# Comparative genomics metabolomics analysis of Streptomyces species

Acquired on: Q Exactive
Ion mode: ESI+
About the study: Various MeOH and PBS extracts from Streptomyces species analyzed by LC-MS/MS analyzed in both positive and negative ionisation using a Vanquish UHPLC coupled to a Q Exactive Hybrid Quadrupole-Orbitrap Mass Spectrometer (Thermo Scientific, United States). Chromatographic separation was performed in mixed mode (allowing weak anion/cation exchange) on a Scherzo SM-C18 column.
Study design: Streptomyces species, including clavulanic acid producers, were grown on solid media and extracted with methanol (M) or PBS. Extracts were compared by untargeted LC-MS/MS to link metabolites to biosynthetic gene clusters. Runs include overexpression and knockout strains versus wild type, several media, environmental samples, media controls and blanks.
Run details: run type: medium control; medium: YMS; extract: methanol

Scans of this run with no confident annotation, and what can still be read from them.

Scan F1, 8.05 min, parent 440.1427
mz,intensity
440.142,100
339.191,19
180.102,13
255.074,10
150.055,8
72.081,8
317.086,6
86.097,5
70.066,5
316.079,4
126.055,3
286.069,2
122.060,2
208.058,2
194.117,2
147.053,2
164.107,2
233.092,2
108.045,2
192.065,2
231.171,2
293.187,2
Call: Candidate ion formulas, none certain: C17H27KN3O8+ (score 0.13, explains 88%). Fragments with one fitting formula: 164.107 C10H14NO+, 126.055 C6H8NO2+, 122.060 C7H8NO+, 108.045 C6H6NO+, 86.097 C5H12N+. Possible markers: 86.097 (leucine or isoleucine immonium).

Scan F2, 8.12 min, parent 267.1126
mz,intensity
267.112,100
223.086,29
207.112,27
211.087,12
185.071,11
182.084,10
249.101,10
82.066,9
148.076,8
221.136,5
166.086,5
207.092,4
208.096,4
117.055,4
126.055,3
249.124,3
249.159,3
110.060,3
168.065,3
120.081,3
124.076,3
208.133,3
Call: C16H15N2O2+; most likely C16H14N2O2 as [M+H]+. No structure assigned. (p = 0.84).
Peak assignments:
- m/z 82.066 C5H8N+ (loss of C11H7NO2)
- m/z 110.060 C6H8NO+ (loss of C10H7NO)
- m/z 120.081 C8H10N+ (loss of C8H5NO2)
- m/z 124.076 C7H10NO+ (loss of C9H5NO)
- m/z 126.055 C6H8NO2+ (loss of C10H7N)
- m/z 148.076 C9H10NO+ (loss of C7H5NO)
- m/z 182.084 C12H10N2+•
- m/z 185.071 C11H9N2O+ (loss of C5H6O)
- m/z 207.092 C14H11N2+ (loss of C2H4O2)
- m/z 211.087 C13H11N2O+ (loss of C3H4O)
- m/z 223.086 C14H11N2O+ (loss of C2H4O)
- m/z 267.112 precursor
Candidates, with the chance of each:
- CC(=O)CCC(=O)c1nccc2c1[nH]c1ccccc12 as [M+H]+ (in silico): 13%
- O=CCCCC(=O)c1nccc2c1[nH]c1ccccc12 as [M+H]+ (in silico): 4%
- Fusarindole D, O=C(CCC(O)CO)c1nccc2c1[nH]c1ccccc12 as [M+H-H2O]+: 3%
- something else: 80%

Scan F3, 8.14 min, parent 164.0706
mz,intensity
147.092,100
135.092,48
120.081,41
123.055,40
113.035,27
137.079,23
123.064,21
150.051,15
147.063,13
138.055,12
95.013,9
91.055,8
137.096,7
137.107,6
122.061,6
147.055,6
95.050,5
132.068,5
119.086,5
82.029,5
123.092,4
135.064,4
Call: Ion formula probably C9H10NO2+. Some main peaks are unassigned, so the spectrum may be mixed.

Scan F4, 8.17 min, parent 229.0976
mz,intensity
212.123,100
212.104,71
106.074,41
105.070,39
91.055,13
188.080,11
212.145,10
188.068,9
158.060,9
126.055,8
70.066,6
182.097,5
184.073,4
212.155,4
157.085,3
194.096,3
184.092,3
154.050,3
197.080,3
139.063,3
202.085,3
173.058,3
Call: Ion formula probably C13H13N2O2+. A better scan would help confirm this. Some main peaks are unassigned, so the spectrum may be mixed.

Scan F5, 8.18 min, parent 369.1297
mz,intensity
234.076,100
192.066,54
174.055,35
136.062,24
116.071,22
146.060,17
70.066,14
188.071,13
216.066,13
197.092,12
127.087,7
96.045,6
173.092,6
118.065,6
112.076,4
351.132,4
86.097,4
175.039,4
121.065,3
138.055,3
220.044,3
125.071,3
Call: Fragments with one fitting formula: 173.092 C7H13N2O3+, 136.062 C5H6N5+, 127.087 C6H11N2O+, 118.065 C8H8N+, 116.071 C5H10NO2+, 96.045 C5H6NO+. Possible markers: 136.062 (protonated adenine).

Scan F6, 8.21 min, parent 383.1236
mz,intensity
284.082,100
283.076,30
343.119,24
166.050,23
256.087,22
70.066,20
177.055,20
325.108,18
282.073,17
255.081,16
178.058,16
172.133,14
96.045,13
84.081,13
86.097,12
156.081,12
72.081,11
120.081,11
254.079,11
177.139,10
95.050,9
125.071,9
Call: Fragments with one fitting formula: 172.133 C9H18NO2+, 156.081 C11H10N+, 125.071 C6H9N2O+, 120.081 C8H10N+, 96.045 C5H6NO+, 95.050 C6H7O+, 86.097 C5H12N+, 84.081 C5H10N+.

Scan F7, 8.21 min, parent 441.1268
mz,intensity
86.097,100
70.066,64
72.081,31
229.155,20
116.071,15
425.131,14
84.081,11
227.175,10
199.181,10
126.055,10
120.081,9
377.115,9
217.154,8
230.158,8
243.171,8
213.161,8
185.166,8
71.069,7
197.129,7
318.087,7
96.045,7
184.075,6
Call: Fragments with one fitting formula: 126.055 C6H8NO2+, 120.081 C8H10N+, 116.071 C5H10NO2+, 96.045 C5H6NO+, 86.097 C5H12N+.

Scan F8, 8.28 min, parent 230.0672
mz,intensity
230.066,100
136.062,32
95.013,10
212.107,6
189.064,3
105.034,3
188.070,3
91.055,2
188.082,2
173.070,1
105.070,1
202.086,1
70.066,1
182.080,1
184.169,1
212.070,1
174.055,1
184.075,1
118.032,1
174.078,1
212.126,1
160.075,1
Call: Candidate ion formulas, none certain: C10H8N5O2+ (score 0.81, explains 53%). If right, neutral C10H7N5O2, [M+H]+. If C10H8N5O2+: peaks explained: 105.034 C7H5O+, 95.013 C5H3O2+, 91.055 C7H7+.

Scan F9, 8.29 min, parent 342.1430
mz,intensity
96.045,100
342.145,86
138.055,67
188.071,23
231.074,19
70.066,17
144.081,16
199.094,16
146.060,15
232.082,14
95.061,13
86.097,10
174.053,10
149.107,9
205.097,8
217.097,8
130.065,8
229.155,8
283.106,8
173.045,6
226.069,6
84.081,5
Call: Fragments with one fitting formula: 149.107 C9H13N2+, 144.081 C10H10N+, 138.055 C7H8NO2+, 130.065 C9H8N+, 96.045 C5H6NO+, 95.061 C5H7N2+, 86.097 C5H12N+, 84.081 C5H10N+.

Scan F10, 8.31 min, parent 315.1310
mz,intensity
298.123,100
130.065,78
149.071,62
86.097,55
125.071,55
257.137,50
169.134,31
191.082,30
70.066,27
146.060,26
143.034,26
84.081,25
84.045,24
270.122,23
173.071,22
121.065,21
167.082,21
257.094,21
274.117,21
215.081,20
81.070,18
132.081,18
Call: C15H20N2NaO4+; most likely C15H20N2O4 as [M+Na]+. No structure assigned. Another ion of the same compound would help confirm this. (p = 0.71).
Peak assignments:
- m/z 70.066 C4H8N+
- m/z 81.070 C6H9+
- m/z 84.045 C4H6NO+
- m/z 84.081 C5H10N+
- m/z 86.097 C5H12N+
- m/z 121.065 C8H9O+ (loss of C7H11N2NaO3)
- m/z 125.071 C6H9N2O+ (loss of C9H11NaO3)
- m/z 130.065 C9H8N+ (loss of C6H12NNaO4)
- m/z 132.081 C9H10N+ (loss of C6H10NNaO4)
- m/z 143.034 C6H7O4+ (loss of C9H13N2Na)
- m/z 146.060 C9H8NO+ (loss of C6H12NNaO3)
- m/z 149.071 C8H9N2O+ (loss of C7H11NaO3)
- m/z 167.082 C8H11N2O2+ (loss of C7H9NaO2)
- m/z 169.134 C9H17N2O+ (loss of C6H3NaO3)
- m/z 173.071 C10H9N2O+ (loss of C5H11NaO3)
- m/z 191.082 C10H11N2O2+ (loss of C5H9NaO2)
- m/z 215.081 C12H11N2O2+ (loss of C3H9NaO2)
- m/z 274.117 C14H19NaO4+•

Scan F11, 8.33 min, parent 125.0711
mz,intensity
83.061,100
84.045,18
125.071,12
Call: C6H9N2O+; most likely C6H8N2O as [M+H]+. No structure assigned. (p = 0.91).
Peak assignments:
- m/z 83.061 C4H7N2+ (loss of C2H2O)
- m/z 84.045 C4H6NO+ (loss of C2H3N)
- m/z 125.071 precursor

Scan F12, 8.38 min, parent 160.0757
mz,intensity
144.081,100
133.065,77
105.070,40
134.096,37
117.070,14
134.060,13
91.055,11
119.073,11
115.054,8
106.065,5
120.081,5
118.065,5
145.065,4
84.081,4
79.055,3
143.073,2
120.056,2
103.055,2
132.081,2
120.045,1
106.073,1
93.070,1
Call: Composition C10H10NO+; not identified further. (p = 0.98).
Peak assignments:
- m/z 91.055 C7H7+ (loss of C3H3NO)
- m/z 105.070 C8H9+ (loss of C2HNO)
- m/z 106.065 C7H8N+ (loss of C3H2O)
- m/z 115.054 C9H7+ (loss of CH3NO)
- m/z 117.070 C9H9+ (loss of HNCO)
- m/z 118.065 C8H8N+ (loss of C2H2O)
- m/z 119.073 C8H9N+•
- m/z 133.065 C9H9O+ (loss of HCN)
- m/z 134.060 C8H8NO+ (loss of C2H2)

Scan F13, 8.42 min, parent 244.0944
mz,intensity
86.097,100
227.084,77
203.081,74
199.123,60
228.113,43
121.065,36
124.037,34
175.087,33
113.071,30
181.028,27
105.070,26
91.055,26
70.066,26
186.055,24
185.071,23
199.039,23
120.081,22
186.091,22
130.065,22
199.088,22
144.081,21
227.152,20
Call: Composition C12H15NNaO3+; not identified further. Another ion of the same compound would help confirm this. Some main peaks are unassigned, so the spectrum may be mixed.

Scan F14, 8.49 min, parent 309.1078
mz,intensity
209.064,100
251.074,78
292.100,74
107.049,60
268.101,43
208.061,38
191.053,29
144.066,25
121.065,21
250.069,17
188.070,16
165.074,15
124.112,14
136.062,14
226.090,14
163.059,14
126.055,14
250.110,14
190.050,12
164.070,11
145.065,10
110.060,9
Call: Ion formula probably C14H17N2O6+. A better scan would help confirm this. Some main peaks are unassigned, so the spectrum may be mixed.

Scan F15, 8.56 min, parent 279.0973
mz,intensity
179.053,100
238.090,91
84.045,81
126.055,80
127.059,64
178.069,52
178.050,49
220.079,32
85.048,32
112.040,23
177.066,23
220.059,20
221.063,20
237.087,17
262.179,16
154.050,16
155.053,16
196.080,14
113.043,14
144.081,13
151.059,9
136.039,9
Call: Ion formula probably C13H15N2O5+. Another ion of the same compound would help confirm this. Some main peaks are unassigned, so the spectrum may be mixed.

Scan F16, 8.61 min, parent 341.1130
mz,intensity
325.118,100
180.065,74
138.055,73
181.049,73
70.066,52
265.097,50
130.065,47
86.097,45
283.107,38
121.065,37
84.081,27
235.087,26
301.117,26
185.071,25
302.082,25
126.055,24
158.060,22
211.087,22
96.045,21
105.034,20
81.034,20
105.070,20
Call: Candidate ion formulas, none certain: C18H17N2O5+ (score 0.72, explains 77%). If right, neutral C18H16N2O5, [M+H]+. If C18H17N2O5+: fragments: 265.097 C16H13N2O2+, 235.087 C15H11N2O+, 211.087 C13H11N2O+, 185.071 C11H9N2O+, 181.049 C9H9O4+, 180.065 C9H10NO3+, 158.060 C10H8NO+, 138.055 C7H8NO2+, 130.065 C9H8N+, 126.055 C6H8NO2+, 121.065 C8H9O+, 105.070 C8H9+, 105.034 C7H5O+, 96.045 C5H6NO+, 84.081 C5H10N+, 81.034 C5H5O+, 70.066 C4H8N+.

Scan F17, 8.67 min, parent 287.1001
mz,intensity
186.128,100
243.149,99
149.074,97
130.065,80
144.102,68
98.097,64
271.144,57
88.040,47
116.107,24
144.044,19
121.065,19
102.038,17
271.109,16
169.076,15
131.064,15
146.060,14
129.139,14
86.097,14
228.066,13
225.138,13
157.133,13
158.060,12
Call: Ion formula probably C13H16N2NaO4+. Another ion of the same compound would help confirm this.

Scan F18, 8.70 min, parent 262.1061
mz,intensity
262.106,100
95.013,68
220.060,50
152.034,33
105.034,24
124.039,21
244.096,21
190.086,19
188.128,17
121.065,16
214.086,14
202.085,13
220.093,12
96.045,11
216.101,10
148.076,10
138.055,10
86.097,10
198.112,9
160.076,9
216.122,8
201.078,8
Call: Mass differences fit H2O to 244.096, C3H6 to 220.060, CH2O2 to 216.101, C2H4O2 to 202.085. Fragments with one fitting formula: 160.076 C10H10NO+, 152.034 C7H6NO3+, 148.076 C9H10NO+, 138.055 C7H8NO2+, 124.039 C6H6NO2+, 121.065 C8H9O+, 96.045 C5H6NO+, 95.013 C5H3O2+, 86.097 C5H12N+.

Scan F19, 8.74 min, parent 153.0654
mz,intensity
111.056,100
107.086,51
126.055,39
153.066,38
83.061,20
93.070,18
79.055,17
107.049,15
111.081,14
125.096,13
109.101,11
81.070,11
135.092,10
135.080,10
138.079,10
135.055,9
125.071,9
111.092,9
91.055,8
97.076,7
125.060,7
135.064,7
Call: Ion formula probably C7H9N2O2+. (p = 0.59).
Peak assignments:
- m/z 79.055 C6H7+ (loss of CH2N2O2)
- m/z 81.070 C6H9+ (loss of CN2O2)
- m/z 83.061 C4H7N2+ (loss of C3H2O2)
- m/z 97.076 C5H9N2+ (loss of C2O2)
- m/z 111.056 C5H7N2O+ (loss of C2H2O)
- m/z 125.071 C6H9N2O+ (loss of CO)
- m/z 126.055 C6H8NO2+ (loss of HCN)
- m/z 135.055 C7H7N2O+ (loss of H2O)
- m/z 153.066 precursor

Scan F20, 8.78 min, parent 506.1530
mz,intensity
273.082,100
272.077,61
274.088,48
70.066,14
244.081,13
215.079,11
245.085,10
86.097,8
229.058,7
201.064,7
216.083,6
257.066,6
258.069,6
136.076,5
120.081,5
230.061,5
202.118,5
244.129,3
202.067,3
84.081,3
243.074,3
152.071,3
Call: Fragments with one fitting formula: 136.076 C8H10NO+, 120.081 C8H10N+, 86.097 C5H12N+.

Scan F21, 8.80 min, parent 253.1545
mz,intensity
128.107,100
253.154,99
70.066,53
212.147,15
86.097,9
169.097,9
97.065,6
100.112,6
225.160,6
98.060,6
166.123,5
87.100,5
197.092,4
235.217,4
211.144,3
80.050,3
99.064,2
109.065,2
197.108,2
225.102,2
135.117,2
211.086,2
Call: Ion formula probably C13H21N2O3+. (p = 0.78).
Peak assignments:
- m/z 70.066 C4H8N+ (loss of C9H13NO3)
- m/z 86.097 C5H12N+ (loss of C8H9NO3)
- m/z 97.065 C6H9O+ (loss of C7H12N2O2)
- m/z 98.060 C5H8NO+ (loss of C8H13NO2)
- m/z 100.112 C6H14N+ (loss of C7H7NO3)
- m/z 128.107 C7H14NO+ (loss of C6H7NO2)
- m/z 166.123 C10H16NO+ (loss of C3H5NO2)
- m/z 169.097 C8H13N2O2+ (loss of C5H8O)
- m/z 197.092 C9H13N2O3+ (loss of C4H8)
- m/z 225.160 C12H21N2O2+ (loss of CO)
- m/z 253.154 precursor

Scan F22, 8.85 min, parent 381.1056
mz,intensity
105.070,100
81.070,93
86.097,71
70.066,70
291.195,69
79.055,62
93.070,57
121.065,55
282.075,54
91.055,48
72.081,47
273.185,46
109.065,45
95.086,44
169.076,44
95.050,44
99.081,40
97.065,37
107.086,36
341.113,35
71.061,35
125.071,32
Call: Fragments with one fitting formula: 125.071 C6H9N2O+, 121.065 C8H9O+, 109.065 C7H9O+, 107.086 C8H11+, 105.070 C8H9+, 99.081 C6H11O+, 97.065 C6H9O+, 95.086 C7H11+, 93.070 C7H9+, 91.055 C7H7+, 86.097 C5H12N+, 81.070 C6H9+. Possible markers: 91.055 (benzyl or tropylium), 86.097 (leucine or isoleucine immonium).
